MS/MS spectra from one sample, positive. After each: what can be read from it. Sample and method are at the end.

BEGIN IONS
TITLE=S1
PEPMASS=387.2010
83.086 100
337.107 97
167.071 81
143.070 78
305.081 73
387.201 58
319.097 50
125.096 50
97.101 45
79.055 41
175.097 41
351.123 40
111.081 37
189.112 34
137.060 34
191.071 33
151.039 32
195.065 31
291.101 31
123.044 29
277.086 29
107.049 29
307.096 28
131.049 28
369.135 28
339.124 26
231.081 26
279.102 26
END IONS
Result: Small ions: 143.070 C7H11O3+, 125.096 C8H13O+, 123.044 C7H7O2+, 111.081 C7H11O+, 107.049 C7H7O+, 97.101 C7H13+, 83.086 C6H11+, 79.055 C6H7+. No formula scored well. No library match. It comes off at 9.5 min.

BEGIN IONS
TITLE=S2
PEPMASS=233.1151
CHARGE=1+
233.115 100 C12H18NaO3+ precursor
109.026 85 C4H6NaO2+
147.078 41 C8H12NaO+ loss of C4H6O2
175.112 23 C12H15O+ loss of H3NaO2
215.071 13
145.102 12 C11H13+ loss of CH5NaO3
105.070 12 C8H9+
157.101 9 C12H13+ loss of H5NaO3
173.133 9
215.144 9
119.086 9 C9H11+
131.086 8 C10H11+
81.070 8 C6H9+
135.081 7 C9H11O+ loss of C3H7NaO2
147.117 7 C11H15+ loss of CH3NaO3
133.101 7 C10H13+
173.097 7 C12H13O+ loss of H5NaO2
95.086 7 C7H11+
93.070 6 C7H9+
107.085 6 C8H11+
117.070 6 C9H9+
109.065 6 C7H9O+
95.049 6 C6H7O+
159.117 6 C12H15+ loss of H3NaO3
91.054 6 C7H7+
159.081 5 C11H11O+ loss of CH7NaO2
145.065 5 C10H9O+ loss of C2H9NaO2
187.149 5
END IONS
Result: Ion C12H18NaO3+, likely [M+Na]+ of C12H18O3; structure open. (p = 0.84). It comes off at 9.5 min.

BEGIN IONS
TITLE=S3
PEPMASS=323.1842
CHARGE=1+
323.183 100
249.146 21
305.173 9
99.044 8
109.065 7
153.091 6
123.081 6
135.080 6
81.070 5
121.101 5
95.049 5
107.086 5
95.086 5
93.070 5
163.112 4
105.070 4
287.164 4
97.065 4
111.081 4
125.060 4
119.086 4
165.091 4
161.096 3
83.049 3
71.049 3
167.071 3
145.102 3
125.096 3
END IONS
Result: Neutral losses: H2O to 305.173, 2 H2O to 287.164. Small ions: 167.071 C9H11O3+, 163.112 C11H15O+, 145.102 C11H13+, 135.080 C9H11O+, 125.096 C8H13O+, 125.060 C7H9O2+, 123.081 C8H11O+, 121.101 C9H13+, 119.086 C9H11+, 111.081 C7H11O+, 109.065 C7H9O+, 107.086 C8H11+, 105.070 C8H9+, 99.044 C5H7O2+, 97.065 C6H9O+, 95.086 C7H11+, 95.049 C6H7O+, 93.070 C7H9+, 83.049 C5H7O+, 81.070 C6H9+, 71.049 C4H7O+. Formula candidates: C16H28NaO5+, score 0.19. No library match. It comes off at 9.6 min.

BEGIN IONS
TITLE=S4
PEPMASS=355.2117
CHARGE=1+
355.212 100 C19H31O6+ precursor
83.086 67 C6H11+
125.096 44 C8H13O+
175.097 41 C8H15O4+
97.101 36 C7H13+
111.081 33 C7H11O+
139.076 29 C8H11O2+
189.112 28 C9H17O4+
323.091 21
107.086 18 C8H11+
129.091 18 C7H13O2+
81.070 18 C6H9+
93.070 18 C7H9+
79.055 17 C6H7+
137.060 11 C8H9O2+
157.086 11 C8H13O3+
295.096 11
95.086 10 C7H11+
252.078 9
153.091 9 C9H13O2+
99.044 9 C5H7O2+
135.080 7 C9H11O+
267.101 7
123.080 7 C8H11O+
109.065 7 C7H9O+
95.049 6 C6H7O+
235.076 6
149.096 6 C10H13O+
END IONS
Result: Ion formula probably C19H31O6+. (p = 0.88). It comes off at 9.6 min.

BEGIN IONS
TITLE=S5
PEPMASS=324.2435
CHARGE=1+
324.244 100 C21H30N3+ precursor
175.123 13 C11H15N2+ (piece *C(=N)c1ccc(N(CC)CC)cc1)
280.181 11 C18H22N3+ loss of C3H8
150.128 4 C10H16N+ (piece *c1ccc(N(CC)CC)cc1)
294.196 2
121.089 1
122.097 1 C8H12N+
148.112 1 C10H14N+ (piece *c1ccc(N(CC)CC)cc1)
END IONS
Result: [M+H]+ of C21H29N3, probably 4-[4-(diethylamino)benzenecarboximidoyl]-N,N-diethylaniline, CCN(CC)c1ccc(C(=N)c2ccc(N(CC)CC)cc2)cc1. Class: Benzene and substituted derivatives. (p = 0.72). It comes off at 9.6 min.
Candidates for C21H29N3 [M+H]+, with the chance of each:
- 4-[4-(diethylamino)benzenecarboximidoyl]-N,N-diethylaniline, CCN(CC)c1ccc(C(=N)c2ccc(N(CC)CC)cc2)cc1 0.72
- 4-[[4-(diethylamino)phenyl]iminomethyl]-N,N-diethylaniline, CCN(CC)c1ccc(C=Nc2ccc(N(CC)CC)cc2)cc1 0.03
- not listed 0.25

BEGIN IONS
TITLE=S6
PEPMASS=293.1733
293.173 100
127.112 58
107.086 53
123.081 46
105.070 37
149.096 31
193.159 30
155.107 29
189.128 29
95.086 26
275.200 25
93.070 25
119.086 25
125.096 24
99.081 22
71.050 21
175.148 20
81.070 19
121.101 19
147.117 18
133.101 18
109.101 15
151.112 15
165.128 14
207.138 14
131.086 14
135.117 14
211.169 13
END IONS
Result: Small ions: 165.128 C11H17O+, 155.107 C9H15O2+, 151.112 C10H15O+, 149.096 C10H13O+, 147.117 C11H15+, 135.117 C10H15+, 133.101 C10H13+, 131.086 C10H11+, 127.112 C8H15O+, 125.096 C8H13O+, 123.081 C8H11O+, 121.101 C9H13+, 119.086 C9H11+, 109.101 C8H13+, 107.086 C8H11+, 105.070 C8H9+, 99.081 C6H11O+, 95.086 C7H11+, 93.070 C7H9+, 81.070 C6H9+, 71.050 C4H7O+. No formula scored well. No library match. It comes off at 9.7 min.

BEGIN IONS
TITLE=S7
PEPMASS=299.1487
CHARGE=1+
133.101 100 C10H13+
299.148 87 C15H23O6+ precursor
161.096 65 C11H13O+
99.008 51 C4H3O3+
91.054 49 C7H7+
225.113 47 C12H17O4+ loss of C3H6O2
105.070 42 C8H9+
93.070 41 C7H9+
151.112 40 C10H15O+
189.091 39 C12H13O2+
81.070 38 C6H9+
179.107 37 C11H15O2+
99.044 34 C5H7O2+
119.086 27 C9H11+
83.086 26 C6H11+
109.029 25 C6H5O2+
121.065 22 C8H9O+
107.086 20 C8H11+
95.049 18 C6H7O+
109.101 17 C8H13+
107.049 17 C7H7O+
95.086 16 C7H11+
207.102 16 C12H15O3+ loss of C3H8O3
111.081 16 C7H11O+
79.054 16 C6H7+
171.081 15 C12H11O+
143.086 15 C11H11+
71.050 14 C4H7O+
END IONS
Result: Ion C15H23O6+, likely [M+H]+ of C15H22O6; structure open. (p = 0.79). It comes off at 9.7 min.

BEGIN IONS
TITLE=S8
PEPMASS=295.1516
295.152 100 C14H24NaO5+ precursor
249.110 27 C12H18NaO4+ loss of C2H6O
209.117 20 C12H17O3+ loss of C2H7NaO2
125.060 10 C7H9O2+
205.120 9 C11H18NaO2+ loss of C3H6O3
95.086 8 C7H11+
81.070 7 C6H9+
121.101 7 C9H13+
277.180 6
127.112 6 C8H15O+
93.070 6 C7H9+
107.086 6 C8H11+
123.080 6 C8H11O+
125.096 5 C8H13O+
99.044 5 C5H7O2+
191.107 5 C12H15O2+
105.070 5 C8H9+
163.112 4 C11H15O+
119.086 4 C9H11+
149.096 4 C10H13O+
97.065 4 C6H9O+
109.065 4 C7H9O+
133.101 4 C10H13+
111.081 4 C7H11O+
155.107 4 C9H15O2+
109.101 4 C8H13+
277.144 3
259.169 3
END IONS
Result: Ion formula probably C14H24NaO5+. This scan alone may not settle the call. (p = 0.72). It comes off at 9.7 min.

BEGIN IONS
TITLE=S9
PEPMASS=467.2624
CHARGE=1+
251.126 100 C12H20NaO4+
467.263 96 C23H40NaO8+ precursor
293.136 16 C14H22NaO5+
351.179 16 C17H28NaO6+
265.141 15 C13H22NaO4+
123.042 11 C5H8NaO2+
449.253 11 C23H38NaO7+ loss of H2O
233.115 10 C12H18NaO3+
309.167 9 C15H26NaO5+
207.100 8 C10H16NaO3+
367.210 8 C18H32NaO6+
167.068 7 C7H12NaO3+
195.099 5 C9H16NaO3+
125.096 5 C8H13O+
93.070 5 C7H9+
209.115 5 C10H18NaO3+
99.044 5 C5H7O2+
107.086 5 C8H11+
409.221 5 C20H34NaO7+ loss of C3H6O
165.090 5
81.070 5 C6H9+
95.049 5 C6H7O+
95.086 4 C7H11+
325.163 4 C15H26NaO6+
149.096 4 C10H13O+
291.157 4 C15H24NaO4+
349.199 4 C18H30NaO5+
END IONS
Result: Ion formula probably C23H40NaO8+. This scan alone may not settle the call. (p = 0.72). It comes off at 9.7 min.

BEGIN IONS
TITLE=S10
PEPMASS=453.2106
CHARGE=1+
453.209 100 C21H34NaO9+ precursor
209.079 44 C9H14NaO4+
265.105 9 C12H18NaO5+
125.096 7 C8H13O+
97.101 6 C7H13+
189.113 4 C9H17O4+
267.120 4 C12H20NaO5+
245.138 3 C12H21O5+
123.080 2 C8H11O+
107.086 2 C8H11+
81.070 2 C6H9+
END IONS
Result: Ion C21H34NaO9+, likely [M+Na]+ of C21H34O9; structure open. (p = 0.89). It comes off at 9.7 min.

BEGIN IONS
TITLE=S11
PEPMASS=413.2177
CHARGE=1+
123.081 100 C8H11O+
95.086 79 C7H11+
81.070 59 C6H9+
227.128 58 C12H19O4+
125.096 57 C8H13O+
97.101 55 C7H13+
413.217 49 C21H33O8+ precursor
79.054 42 C6H7+
189.112 42 C9H17O4+
105.070 25 C8H9+
141.091 24 C8H13O2+
187.097 23 C9H15O4+
83.086 20 C6H11+
107.086 19 C8H11+
169.086 11 C9H13O3+
93.070 10 C7H9+
171.102 9 C9H15O3+
151.076 8 C9H11O2+
135.081 6 C9H11O+
95.049 6 C6H7O+
109.101 5 C8H13+
153.091 5 C9H13O2+
367.180 5
111.081 5 C7H11O+
101.023 4 C4H5O3+
143.107 4 C8H15O2+
139.075 4 C8H11O2+
END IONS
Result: Ion formula probably C21H33O8+. This scan alone may not settle the call. (p = 0.80). It comes off at 9.8 min.

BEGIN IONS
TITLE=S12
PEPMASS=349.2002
349.200 100 C18H30NaO5+ precursor
305.172 12 C16H26NaO4+ loss of C2H4O
251.126 9 C12H20NaO4+ loss of C6H10O
233.115 6 C12H18NaO3+
99.044 5 C5H7O2+
331.190 5 C18H28NaO4+ loss of H2O
123.080 4 C8H11O+
107.086 4 C8H11+
93.070 4 C7H9+
109.065 4 C7H9O+
149.097 4 C10H13O+
119.086 4 C9H11+
105.070 4 C8H9+
95.086 4 C7H11+
81.070 3 C6H9+
95.049 3 C6H7O+
121.065 3 C8H9O+
121.101 3 C9H13+
135.081 3 C9H11O+
161.096 3 C11H13O+
165.091 3 C10H13O2+
291.157 3 C15H24NaO4+ loss of C3H6O
145.101 3 C11H13+
133.101 2 C10H13+
111.081 2 C7H11O+
205.123 2 C13H17O2+
131.086 2 C10H11+
163.112 2 C11H15O+
END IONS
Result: Ion formula probably C18H30NaO5+. This scan alone may not settle the call. (p = 0.60). It comes off at 9.8 min.

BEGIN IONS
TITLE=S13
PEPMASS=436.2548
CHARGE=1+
401.218 100 C20H33O8+ loss of H2O + NH3
227.128 94 C12H19O4+
231.123 87 C11H19O5+
245.139 87 C12H21O5+
83.086 81 C6H11+
125.096 72 C8H13O+
213.112 71 C11H17O4+
175.097 65 C8H15O4+
189.112 55 C9H17O4+
97.101 49 C7H13+
111.081 39 C7H11O+
383.207 31 C20H31O7+ loss of 2 H2O + NH3
107.086 22 C8H11+
157.086 21 C8H13O3+
378.234 21
93.070 18 C7H9+
95.086 17 C7H11+
81.070 16 C6H9+
418.274 12
129.091 12 C7H13O2+
135.081 12 C9H11O+
79.055 11 C6H7+
139.076 10 C8H11O2+
95.049 10 C6H7O+
109.065 8 C7H9O+
377.230 8
336.185 8
83.049 8 C5H7O+
END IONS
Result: Ion formula probably C20H38NO9+. It comes off at 9.8 min.

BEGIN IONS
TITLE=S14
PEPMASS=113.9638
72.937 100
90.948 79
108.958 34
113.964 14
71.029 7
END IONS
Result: Likely iron adduct ion: FeC2H4NO+. (p = 0.97). It comes off at 9.8 min.

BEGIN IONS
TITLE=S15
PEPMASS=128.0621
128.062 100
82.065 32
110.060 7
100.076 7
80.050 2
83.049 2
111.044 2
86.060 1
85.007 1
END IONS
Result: No formula scored well. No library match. It comes off at 9.8 min.

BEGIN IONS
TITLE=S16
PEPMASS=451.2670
451.270 100 C23H40NaO7+ precursor
335.183 54 C17H28NaO5+
393.226 16 C20H34NaO6+ loss of C3H6O
377.194 8 C19H30NaO6+ loss of C4H10O
251.126 7 C12H20NaO4+
433.259 6
349.199 4 C18H30NaO5+
375.215 2 C20H32NaO5+ loss of C3H8O2
END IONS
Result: Ion formula probably C23H40NaO7+. This spectrum alone may not be enough to confirm it. (p = 0.64). It comes off at 9.8 min.

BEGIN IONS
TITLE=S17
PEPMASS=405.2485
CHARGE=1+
125.096 100 C8H13O+
97.101 96 C7H13+
189.112 81 C9H17O4+
249.110 64
245.139 61 C12H21O5+
217.144 59 C11H21O4+
387.239 56 C20H35O7+ loss of H2O
227.128 34 C12H19O4+
107.086 33 C8H11+
83.086 32 C6H11+
79.055 26 C6H7+
369.229 20 C20H33O6+ loss of 2 H2O
81.070 19 C6H9+
137.060 14 C8H9O2+
153.091 14 C9H13O2+
143.107 12 C8H15O2+
171.102 12 C9H15O3+
135.080 10 C9H11O+
149.059 9
291.121 8
109.065 8 C7H9O+
93.070 8 C7H9+
109.101 7 C8H13+
166.060 7
289.142 7
83.050 7 C5H7O+
91.055 6 C7H7+
95.086 6 C7H11+
END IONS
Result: Ion formula probably C20H37O8+. It comes off at 9.8 min.

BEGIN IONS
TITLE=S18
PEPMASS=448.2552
227.128 100 C12H19O4+
413.218 57 C21H33O8+ loss of H2O + NH3
123.081 41 C8H11O+
125.096 30 C8H13O+
189.112 25 C9H17O4+
97.101 23 C7H13+
245.139 19 C12H21O5+
95.086 19 C7H11+
81.070 16 C6H9+
243.123 16 C12H19O5+
79.055 11 C6H7+
187.097 10 C9H15O4+
107.086 9 C8H11+
141.091 8 C8H13O2+
105.070 6 C8H9+
151.076 6 C9H11O2+
83.086 6 C6H11+
93.070 5 C7H9+
139.075 5 C8H11O2+
135.080 4 C9H11O+
END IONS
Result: Ion formula probably C21H38NO9+. It comes off at 9.8 min.

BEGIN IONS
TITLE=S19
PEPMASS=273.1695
153.018 100
147.044 48 C9H7O2+
125.096 25 C8H13O+
97.101 20 C7H13+
119.049 14 C8H7O+
189.112 13 C9H17O4+ loss of C5H8O
107.086 9 C8H11+
217.144 9 C11H21O4+ loss of C3H4O
83.086 7 C6H11+
135.081 6 C9H11O+
153.091 6 C9H13O2+
171.029 6
123.044 5 C7H7O2+
79.055 5 C6H7+
81.070 5 C6H9+
93.070 5 C7H9+
83.049 5 C5H7O+
91.054 5 C7H7+
END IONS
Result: Ion C14H25O5+, likely [M+H]+ of C14H24O5; structure open. This scan alone may not settle the call. (p = 0.74). It comes off at 9.8 min.

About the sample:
Source: Solanum lycopersicum
Acquired on: Q Exactive
Sample metadata: material: Core; extract: methanol-water (1:1); method: Scherzo column, positive ESI, Q Exactive
Title: Tomato Endophyte Positive Mode
